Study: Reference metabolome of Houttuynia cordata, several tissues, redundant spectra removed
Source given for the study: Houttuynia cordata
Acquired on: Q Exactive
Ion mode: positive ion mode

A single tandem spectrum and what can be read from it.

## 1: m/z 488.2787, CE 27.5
{"ms2": [[57.0707, 10, "C4H9+"], [67.0549, 3], [71.0861, 4, "C5H11+"], [85.1019, 3], [95.0860, 5, "C7H11+"], [262.0862, 9, "C17H12NO2+"], [290.0807, 24, "C18H12NO3+"], [291.0880, 33], [306.1120, 100, "C19H16NO3+"], [328.0953, 3], [488.2790, 84, "C31H38NO4+ (precursor)"]]}
Annotation: Ion formula probably C31H38NO4+. Estimated probability 0.79.
